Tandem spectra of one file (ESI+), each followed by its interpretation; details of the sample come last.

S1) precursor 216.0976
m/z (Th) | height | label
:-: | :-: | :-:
116.0708 | 10000 | C5H10NO2+
216.0979 | 5464 | precursor
74.0603 | 4771 | C3H8NO+
142.0866 | 2732 | C7H12NO2+ (loss of CH2N2O2)
70.0655 | 2085 | C4H8N+
184.0722 | 1974 | C7H10N3O3+ (loss of CH4O)
154.0864 | 1830 | 
158.0813 | 1538 | C7H12NO3+ (loss of CH2N2O)
114.0916 | 1498 | C6H12NO+
197.0926 | 1255 | 
186.0877 | 1208 | C7H12N3O3+ (loss of CH2O)
179.0818 | 1196 | 
100.0758 | 1053 | C5H10NO+
199.1084 | 948 | 
84.0809 | 878 | C5H10N+
128.0709 | 685 | C6H10NO2+ (loss of C2H4N2O2)
161.0712 | 671 | 
140.1074 | 651 | 
Assignment: Best ion formula, uncertain: C8H14N3O4+. The call may need more than this one scan. RT 0.3 min.

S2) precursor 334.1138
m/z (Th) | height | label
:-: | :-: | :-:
179.0343 | 10000 | C9H7O4+
201.1241 | 7925 | 
84.0810 | 6567 | C5H10N+
151.0392 | 6270 | C8H7O3+
86.0966 | 4707 | C5H12N+
173.1289 | 3196 | 
182.0455 | 3188 | C8H8NO4+
316.1027 | 3032 | C13H18NO8+ (loss of H2O)
60.0449 | 2891 | C2H6NO+
189.0876 | 2607 | 
130.0870 | 2408 | C6H12NO2+
144.0665 | 1854 | C6H10NO3+
196.0612 | 1797 | C9H10NO4+
72.0813 | 1754 | C4H10N+
70.0656 | 1740 | C4H8N+
217.0824 | 1696 | 
178.0505 | 1677 | C9H8NO3+
197.0453 | 1510 | C9H9O5+
Assignment: Likely formula C13H19NO9 ([M+H]+, ion C13H20NO9+). RT 0.4 min.
Chance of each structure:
  5-N-Acetyl-9-O-acetyl-2-deoxy-2,3-didehydro-neuraminic acid, CC(=O)NC1C(O)C=C(C(=O)O)OC1C(O)C(O)COC(C)=O as [M+H]+ (0.15)
  N-Acetyl-9-O-acetylneuraminic acid, CC(=O)NC1C(O)CC(O)(C(=O)O)OC1C(O)C(O)COC(C)=O as [M+H-H2O]+ (0.09)
  CC(=O)NC1C(O)CC2(OC(C)=O)OC1C(C(O)CO)OC2=O as [M+H]+ (0.04)
  CC(=O)NC1C(O)CC2(O)OC1C(C(O)COC(C)=O)OC2=O as [M+H]+ (0.03)
  none of these (0.69)

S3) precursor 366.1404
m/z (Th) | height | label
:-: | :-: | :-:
179.0343 | 10000 | C9H7O4+
316.1032 | 5391 | C13H18NO8+ (loss of CH6O2)
151.0393 | 3638 | C8H7O3+
182.0452 | 2642 | C8H8NO4+
196.0611 | 1854 | C9H10NO4+
178.0501 | 1472 | C9H8NO3+
150.0553 | 1345 | C8H8NO2+
84.0810 | 1332 | C5H10N+
180.0376 | 1259 | 
60.0449 | 1199 | C2H6NO+
121.0286 | 1199 | C7H5O2+
197.0451 | 1182 | C9H9O5+
298.0927 | 879 | C13H16NO7+ (loss of CH8O3)
238.0714 | 871 | C11H12NO5+
142.0867 | 768 | C7H12NO2+
334.1140 | 737 | C13H20NO9+ (loss of CH4O)
70.0655 | 717 | C4H8N+
317.1064 | 709 | 
Assignment: Tentatively N-acetyl-9-O-acetyl-2-O-methyl-alpha-neuraminic acid, COC1(C(=O)O)CC(O)C(NC(C)=O)C(C(O)C(O)COC(C)=O)O1 or a related isomer (C14H23NO10, [M+H]+). RT 0.4 min.
Chance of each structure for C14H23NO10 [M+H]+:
  N-acetyl-9-O-acetyl-2-O-methyl-alpha-neuraminic acid, COC1(C(=O)O)CC(O)C(NC(C)=O)C(C(O)C(O)COC(C)=O)O1 (0.35)
  COC(COC(C)=O)C(O)C1OC(O)(C(=O)O)CC(O)C1NC(C)=O (0.07)
  COC1(C(=O)O)CC(OC(C)=O)C(NC(C)=O)C(C(O)C(O)CO)O1 (0.05)
  COC(CO)C(O)C1OC(O)(C(=O)O)CC(OC(C)=O)C1NC(C)=O (0.03)
  none of these (0.50)

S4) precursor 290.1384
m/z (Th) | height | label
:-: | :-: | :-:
272.1283 | 10000 | C16H18NO3+ (loss of H2O)
290.1388 | 5454 | precursor
70.0655 | 2554 | C4H8N+
273.1319 | 2178 | 
84.0809 | 1688 | C5H10N+
86.0966 | 1582 | C5H12N+
254.1180 | 1334 | C16H16NO2+ (loss of 2 H2O)
145.0976 | 975 | 
72.0811 | 967 | C4H10N+
175.0230 | 966 | 
111.0443 | 920 | C6H7O2+
164.1185 | 794 | 
173.0926 | 764 | 
112.0871 | 744 | 
187.1450 | 639 | 
130.0867 | 576 | C6H12NO2+
274.1554 | 566 | 
219.1345 | 511 | 
Assignment: Likely formula C16H19NO4 ([M+H]+, ion C16H20NO4+). RT 0.5 min.

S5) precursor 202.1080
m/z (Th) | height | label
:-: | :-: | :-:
128.0709 | 10000 | C6H10NO2+ (loss of C3H6O2)
202.1080 | 4062 | precursor
156.1021 | 2085 | C8H14NO2+ (loss of CH2O2)
123.0681 | 1562 | C7H9NO+•
186.0766 | 798 | C8H12NO4+ (loss of CH4)
129.0742 | 672 | 
86.0965 | 604 | C5H12N+
82.0653 | 546 | C5H8N+
138.0918 | 532 | C8H12NO+ (loss of CH2O2 + H2O)
158.0813 | 480 | C7H12NO3+ (loss of C2H4O)
72.0811 | 426 | C4H10N+
114.0552 | 399 | 
140.0710 | 328 | 
70.0655 | 316 | 
129.1389 | 251 | 
138.0554 | 247 | 
112.1123 | 246 | 
130.0502 | 218 | 
Assignment: Likely formula C9H15NO4 ([M+H]+, ion C9H16NO4+). RT 0.3 min.

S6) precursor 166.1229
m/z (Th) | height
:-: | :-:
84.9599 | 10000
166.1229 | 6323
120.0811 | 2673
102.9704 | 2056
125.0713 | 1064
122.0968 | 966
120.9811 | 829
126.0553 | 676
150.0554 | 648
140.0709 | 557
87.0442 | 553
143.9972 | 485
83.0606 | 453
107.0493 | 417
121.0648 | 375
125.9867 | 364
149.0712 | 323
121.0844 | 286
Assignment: The ion is C10H16NO+. A better scan would help confirm this. Much of the strong signal is not assigned to this ion. RT 0.4 min.

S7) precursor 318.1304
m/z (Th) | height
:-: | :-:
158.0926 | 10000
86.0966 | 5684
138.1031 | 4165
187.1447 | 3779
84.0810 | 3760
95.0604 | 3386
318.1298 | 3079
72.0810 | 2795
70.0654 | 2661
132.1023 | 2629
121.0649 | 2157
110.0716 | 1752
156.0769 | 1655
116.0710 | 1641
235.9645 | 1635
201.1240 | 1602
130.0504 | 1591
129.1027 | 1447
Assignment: Mass differences fit C6H10O5 to 156.0769. Low-mass fragments fit 158.0926 C6H12N3O2+, 156.0769 C6H10N3O2+, 138.1031 C7H12N3+, 132.1023 C6H14NO2+, 130.0504 C5H8NO3+, 129.1027 C6H13N2O+, 121.0649 C8H9O+, 116.0710 C5H10NO2+, 110.0716 C5H8N3+, 95.0604 C5H7N2+, 86.0966 C5H12N+, 84.0810 C5H10N+, 72.0810 C4H10N+, 70.0654 C4H8N+. Tentative formulas, best first: C12H20N3O7+, score 0.21. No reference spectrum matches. RT 0.4 min.

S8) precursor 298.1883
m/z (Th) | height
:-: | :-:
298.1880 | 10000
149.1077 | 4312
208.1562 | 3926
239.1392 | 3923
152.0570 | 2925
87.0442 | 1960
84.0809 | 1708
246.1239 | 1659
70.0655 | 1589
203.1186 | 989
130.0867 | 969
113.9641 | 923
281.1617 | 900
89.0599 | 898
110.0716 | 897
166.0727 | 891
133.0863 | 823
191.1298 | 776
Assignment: Mass differences fit NH3 to 281.1617. Tentative formulas, best first: C13H24N5O3+, score 0.61. If right, neutral C13H23N5O3, [M+H]+. Under C13H24N5O3+: main product ions: 281.1617 C13H21N4O3+, 239.1392 C12H19N2O3+, 208.1562 C10H18N5+, 203.1186 C12H15N2O+, 191.1298 C10H15N4+, 166.0727 C6H8N5O+, 152.0570 C5H6N5O+, 149.1077 C9H13N2+, 130.0867 C6H12NO2+, 110.0716 C5H8N3+, 87.0442 C4H7O2+, 84.0809 C5H10N+, 70.0655 C4H8N+. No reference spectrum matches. RT 0.5 min.

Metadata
Organism or sample type: Homo sapiens
Acquired on: Q Exactive
Study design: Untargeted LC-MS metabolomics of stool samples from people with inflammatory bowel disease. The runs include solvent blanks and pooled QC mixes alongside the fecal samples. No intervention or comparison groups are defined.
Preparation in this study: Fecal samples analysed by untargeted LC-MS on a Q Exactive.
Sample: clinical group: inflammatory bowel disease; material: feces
Dataset: IBD Stool Samples Metabolomics
